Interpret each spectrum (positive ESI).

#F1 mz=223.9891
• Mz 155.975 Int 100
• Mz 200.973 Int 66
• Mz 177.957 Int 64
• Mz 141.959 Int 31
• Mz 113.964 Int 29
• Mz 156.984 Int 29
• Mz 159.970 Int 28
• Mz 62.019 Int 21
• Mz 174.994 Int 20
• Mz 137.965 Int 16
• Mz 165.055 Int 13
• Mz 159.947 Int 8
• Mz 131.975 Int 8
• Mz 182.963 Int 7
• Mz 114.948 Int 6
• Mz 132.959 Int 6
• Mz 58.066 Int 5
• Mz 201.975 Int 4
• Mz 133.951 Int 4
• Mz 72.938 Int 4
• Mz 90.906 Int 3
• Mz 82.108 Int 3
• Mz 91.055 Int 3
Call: Likely inorganic or metal-containing ion. Confidence 0.80. Retention 16.1 min.

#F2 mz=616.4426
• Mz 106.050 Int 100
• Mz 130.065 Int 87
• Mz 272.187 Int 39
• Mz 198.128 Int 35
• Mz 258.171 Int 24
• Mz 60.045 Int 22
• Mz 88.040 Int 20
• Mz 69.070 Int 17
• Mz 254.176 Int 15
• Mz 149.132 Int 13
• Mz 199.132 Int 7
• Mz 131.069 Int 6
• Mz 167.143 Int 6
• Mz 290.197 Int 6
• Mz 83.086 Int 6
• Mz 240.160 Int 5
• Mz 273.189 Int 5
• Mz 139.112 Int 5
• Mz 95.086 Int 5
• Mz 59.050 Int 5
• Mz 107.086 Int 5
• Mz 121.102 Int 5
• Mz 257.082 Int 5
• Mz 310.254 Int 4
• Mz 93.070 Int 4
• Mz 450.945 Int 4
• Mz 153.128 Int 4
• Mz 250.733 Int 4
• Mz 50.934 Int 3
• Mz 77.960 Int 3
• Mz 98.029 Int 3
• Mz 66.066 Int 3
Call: Likely formula C33H61NO9 ([M+H]+, ion C33H62NO9+). Class: Carboxylic acids and derivatives. This scan alone may not settle the call. Confidence 0.90. Retention 16.1 min.
Candidates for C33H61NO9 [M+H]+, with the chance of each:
  0.16 CC(C)CCCCC(O)CC(=O)OC(CCCCC(C)C)CC(=O)OC(CCCCC(C)C)CC(=O)NC(CO)C(=O)O (in silico)
  0.05 CCCCCCCC(O)CC(=O)OC(CCCCCCC)CC(=O)OC(CCCCCCC)CC(=O)NC(CO)C(=O)O (in silico)
  0.79 not listed
Fragment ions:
  59.050 C3H7O+
  60.045 C2H6NO+
  69.070 C5H9+
  83.086 C6H11+
  88.040 C3H6NO2+
  93.070 C7H9+
  95.086 C7H11+
  106.050 C3H8NO3+
  107.086 C8H11+
  121.102 C9H13+
  130.065 C9H8N+
  139.112 C9H15O+
  149.132 C11H17+
  153.128 C10H17O+
  167.143 C11H19O+
  198.128 C14H16N+
  240.160 C13H22NO3+
  254.176 C14H24NO3+
  257.082 C15H13O4+
  258.171 C13H24NO4+
  272.187 C14H26NO4+
  290.197 C14H28NO5+
  310.254 C22H32N+

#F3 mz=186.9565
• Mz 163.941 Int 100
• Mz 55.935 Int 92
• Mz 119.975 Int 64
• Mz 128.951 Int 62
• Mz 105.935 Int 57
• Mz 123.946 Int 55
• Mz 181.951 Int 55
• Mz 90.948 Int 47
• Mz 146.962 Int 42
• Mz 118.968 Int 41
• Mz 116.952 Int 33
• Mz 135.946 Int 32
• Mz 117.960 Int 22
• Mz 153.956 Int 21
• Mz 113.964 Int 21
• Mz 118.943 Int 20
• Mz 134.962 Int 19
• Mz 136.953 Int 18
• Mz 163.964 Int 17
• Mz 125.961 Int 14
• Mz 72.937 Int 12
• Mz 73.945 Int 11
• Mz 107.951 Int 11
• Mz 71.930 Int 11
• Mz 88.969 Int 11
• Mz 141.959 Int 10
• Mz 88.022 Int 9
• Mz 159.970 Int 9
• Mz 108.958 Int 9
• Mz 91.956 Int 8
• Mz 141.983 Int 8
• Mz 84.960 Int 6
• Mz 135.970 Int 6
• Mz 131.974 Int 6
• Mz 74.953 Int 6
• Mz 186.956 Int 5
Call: Likely inorganic or metal-containing ion. Confidence 0.80. Retention 16.1 min.

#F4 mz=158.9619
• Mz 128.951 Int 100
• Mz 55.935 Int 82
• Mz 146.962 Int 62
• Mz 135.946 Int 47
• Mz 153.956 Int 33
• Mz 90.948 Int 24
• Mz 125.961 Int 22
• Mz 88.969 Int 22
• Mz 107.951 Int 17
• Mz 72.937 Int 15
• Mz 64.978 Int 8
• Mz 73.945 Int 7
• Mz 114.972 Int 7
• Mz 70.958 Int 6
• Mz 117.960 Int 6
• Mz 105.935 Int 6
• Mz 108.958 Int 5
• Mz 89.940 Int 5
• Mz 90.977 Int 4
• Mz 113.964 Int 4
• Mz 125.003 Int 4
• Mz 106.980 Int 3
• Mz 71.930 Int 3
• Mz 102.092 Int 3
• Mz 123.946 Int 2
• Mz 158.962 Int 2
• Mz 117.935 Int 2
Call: Likely inorganic or metal-containing ion. Confidence 0.80. Retention 16.1 min.

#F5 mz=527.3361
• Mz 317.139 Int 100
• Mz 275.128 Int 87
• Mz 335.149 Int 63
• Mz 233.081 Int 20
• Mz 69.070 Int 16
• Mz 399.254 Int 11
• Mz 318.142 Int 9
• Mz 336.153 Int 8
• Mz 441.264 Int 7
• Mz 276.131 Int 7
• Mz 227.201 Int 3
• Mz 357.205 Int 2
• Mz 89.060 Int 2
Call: [M+H]+ of C32H46O6; a weak lead is C=C(C)C(CC=C(C)C)CC1(CC=C(C)C)C(=O)C2=C(OC(C)C(C)C2=O)C(C(CCC)CC(=O)O)=C1O or something close to it. Confidence 0.51. Retention 16.2 min.
Candidates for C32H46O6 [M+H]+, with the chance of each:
  0.43 C=C(C)C(CC=C(C)C)CC1(CC=C(C)C)C(=O)C2=C(OC(C)C(C)C2=O)C(C(CCC)CC(=O)O)=C1O
  0.14 Inophylloidic acid, C=C(C)CCC1(CC2CC(C(=C)C)C2(C)C)C(=O)C(C(CCC)CC(=O)O)=C2OC(C)C(C)C(=O)C2=C1O
  0.12 C=C(C)CCC(CC1(CC=C(C)C)C(=O)C(C(CCC)CC(=O)O)=C(O)C2=C1OC(C)C(C)C2=O)C(=C)C
  0.31 not listed
Fragment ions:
  69.070 C5H9+
  233.081 C13H13O4+
  275.128 C16H19O4+
  317.139 C18H21O5+
  335.149 C18H23O6+ (C14H24 lost)
  399.254 C25H35O4+ (C7H12O2 lost)
  441.264 C27H37O5+ (C5H10O lost)

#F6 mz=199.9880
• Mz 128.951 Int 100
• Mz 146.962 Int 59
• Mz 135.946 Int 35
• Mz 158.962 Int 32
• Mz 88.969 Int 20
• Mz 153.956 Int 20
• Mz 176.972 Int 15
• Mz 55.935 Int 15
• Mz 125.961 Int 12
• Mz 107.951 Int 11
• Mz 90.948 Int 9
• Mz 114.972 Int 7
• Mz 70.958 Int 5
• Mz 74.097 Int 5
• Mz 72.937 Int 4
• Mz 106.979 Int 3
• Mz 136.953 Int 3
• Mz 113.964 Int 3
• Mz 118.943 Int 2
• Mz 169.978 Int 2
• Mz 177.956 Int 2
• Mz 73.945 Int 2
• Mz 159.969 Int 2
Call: Likely inorganic or metal-containing ion. Confidence 0.80. Retention 16.2 min.

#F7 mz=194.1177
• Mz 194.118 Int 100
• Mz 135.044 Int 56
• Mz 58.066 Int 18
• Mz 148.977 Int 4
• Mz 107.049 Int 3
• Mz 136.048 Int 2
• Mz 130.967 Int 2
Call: [M]+ of C11H16NO2; best candidate, uncertain: (4-carboxyphenyl)methyl-trimethylazanium, C[N+](C)(C)Cc1ccc(C(=O)O)cc1. Confidence 0.58. Retention 16.2 min.
Candidates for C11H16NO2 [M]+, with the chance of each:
  0.58 (4-carboxyphenyl)methyl-trimethylazanium, C[N+](C)(C)Cc1ccc(C(=O)O)cc1
  0.06 (3-carboxyphenyl)methyl-trimethylazanium, C[N+](C)(C)Cc1cccc(C(=O)O)c1
  0.36 not listed
Fragment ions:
  58.066 C3H8N+ (C8H8O2 lost)
  107.049 C7H7O+ (C4H9NO lost)
  135.044 C8H7O2+ (C3H9N lost)
  194.118 precursor

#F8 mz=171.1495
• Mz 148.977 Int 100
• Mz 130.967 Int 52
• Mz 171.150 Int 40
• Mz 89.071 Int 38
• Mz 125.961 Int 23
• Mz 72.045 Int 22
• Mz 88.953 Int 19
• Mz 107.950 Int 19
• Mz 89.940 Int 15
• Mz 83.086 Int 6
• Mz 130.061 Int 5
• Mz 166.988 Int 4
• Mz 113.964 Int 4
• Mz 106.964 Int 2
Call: Tentative composition C9H19N2O+. Much of the strong signal is not assigned to this ion. Retention 16.2 min.

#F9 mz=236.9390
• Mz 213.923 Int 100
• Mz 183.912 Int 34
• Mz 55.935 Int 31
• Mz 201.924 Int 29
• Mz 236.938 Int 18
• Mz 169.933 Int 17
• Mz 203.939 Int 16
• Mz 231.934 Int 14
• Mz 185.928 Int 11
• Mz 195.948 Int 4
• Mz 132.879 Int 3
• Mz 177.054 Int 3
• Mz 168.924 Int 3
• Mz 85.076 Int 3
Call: Likely inorganic or metal-containing ion. Confidence 0.80. Retention 16.2 min.

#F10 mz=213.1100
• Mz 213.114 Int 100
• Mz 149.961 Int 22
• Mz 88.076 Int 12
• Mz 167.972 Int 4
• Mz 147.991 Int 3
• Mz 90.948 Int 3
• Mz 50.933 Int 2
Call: Likely inorganic or metal-containing ion. Confidence 0.80. Retention 16.3 min.

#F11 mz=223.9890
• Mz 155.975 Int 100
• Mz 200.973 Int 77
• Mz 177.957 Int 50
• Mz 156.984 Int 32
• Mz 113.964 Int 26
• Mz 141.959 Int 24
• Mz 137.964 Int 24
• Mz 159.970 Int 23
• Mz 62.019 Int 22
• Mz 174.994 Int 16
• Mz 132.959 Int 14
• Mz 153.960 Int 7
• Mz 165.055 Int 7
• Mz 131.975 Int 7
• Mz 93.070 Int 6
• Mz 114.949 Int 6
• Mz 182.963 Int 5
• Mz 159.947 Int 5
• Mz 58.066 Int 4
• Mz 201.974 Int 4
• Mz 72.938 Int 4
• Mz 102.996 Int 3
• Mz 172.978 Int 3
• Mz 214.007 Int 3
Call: Likely inorganic or metal-containing ion. Confidence 0.80. Retention 16.3 min.

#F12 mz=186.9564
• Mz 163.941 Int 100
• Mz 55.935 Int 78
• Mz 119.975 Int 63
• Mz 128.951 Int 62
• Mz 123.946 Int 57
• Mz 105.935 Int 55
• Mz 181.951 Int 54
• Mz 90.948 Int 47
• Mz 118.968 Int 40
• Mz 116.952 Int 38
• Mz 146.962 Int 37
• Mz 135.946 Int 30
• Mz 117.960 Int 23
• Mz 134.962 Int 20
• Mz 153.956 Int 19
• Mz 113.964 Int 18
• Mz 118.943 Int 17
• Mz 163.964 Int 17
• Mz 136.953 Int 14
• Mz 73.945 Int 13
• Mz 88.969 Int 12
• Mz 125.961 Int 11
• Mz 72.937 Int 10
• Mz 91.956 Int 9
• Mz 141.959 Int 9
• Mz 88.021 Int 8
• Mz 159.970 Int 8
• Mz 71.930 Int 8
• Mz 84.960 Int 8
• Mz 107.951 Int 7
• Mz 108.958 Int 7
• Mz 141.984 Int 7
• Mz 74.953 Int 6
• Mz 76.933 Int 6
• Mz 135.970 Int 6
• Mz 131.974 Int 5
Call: Likely inorganic or metal-containing ion. Confidence 0.80. Retention 16.3 min.

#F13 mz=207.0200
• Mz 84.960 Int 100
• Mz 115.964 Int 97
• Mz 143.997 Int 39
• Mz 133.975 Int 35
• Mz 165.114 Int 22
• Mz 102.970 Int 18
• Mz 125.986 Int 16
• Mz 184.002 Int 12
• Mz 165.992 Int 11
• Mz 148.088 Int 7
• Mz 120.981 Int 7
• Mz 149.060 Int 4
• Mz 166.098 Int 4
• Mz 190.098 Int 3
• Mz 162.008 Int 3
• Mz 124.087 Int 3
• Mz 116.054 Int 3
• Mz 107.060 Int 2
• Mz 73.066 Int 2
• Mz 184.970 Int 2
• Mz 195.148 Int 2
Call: Likely inorganic or metal-containing ion. Confidence 0.80. Retention 16.3 min.

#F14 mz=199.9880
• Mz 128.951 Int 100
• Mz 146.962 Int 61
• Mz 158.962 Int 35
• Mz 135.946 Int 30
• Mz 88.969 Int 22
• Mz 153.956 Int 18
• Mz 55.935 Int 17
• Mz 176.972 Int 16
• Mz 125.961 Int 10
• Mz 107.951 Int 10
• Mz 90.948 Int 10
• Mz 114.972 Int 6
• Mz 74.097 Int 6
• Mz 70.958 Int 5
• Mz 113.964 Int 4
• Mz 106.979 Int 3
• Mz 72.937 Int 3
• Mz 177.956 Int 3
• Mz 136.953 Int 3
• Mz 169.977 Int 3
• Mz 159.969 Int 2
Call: Likely inorganic or metal-containing ion. Confidence 0.80. Retention 16.4 min.

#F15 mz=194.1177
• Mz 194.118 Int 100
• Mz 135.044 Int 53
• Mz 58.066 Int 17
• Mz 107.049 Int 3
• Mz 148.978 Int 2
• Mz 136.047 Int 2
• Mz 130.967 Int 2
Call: [M]+ of C11H16NO2; best candidate, uncertain: (4-carboxyphenyl)methyl-trimethylazanium, C[N+](C)(C)Cc1ccc(C(=O)O)cc1. Confidence 0.58. Retention 16.4 min.
Candidates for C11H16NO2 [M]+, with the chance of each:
  0.58 (4-carboxyphenyl)methyl-trimethylazanium, C[N+](C)(C)Cc1ccc(C(=O)O)cc1
  0.06 (3-carboxyphenyl)methyl-trimethylazanium, C[N+](C)(C)Cc1cccc(C(=O)O)c1
  0.36 not listed
Fragment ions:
  58.066 C3H8N+ (C8H8O2 lost)
  107.049 C7H7O+ (C4H9NO lost)
  135.044 C8H7O2+ (C3H9N lost)
  194.118 precursor

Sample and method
MS platform: Q-Exactive plus
Sample metadata: material: NIH standard mixture; dose: concentration level 1; run type: standard; method: MS1 resolution 17K, TOP4
Data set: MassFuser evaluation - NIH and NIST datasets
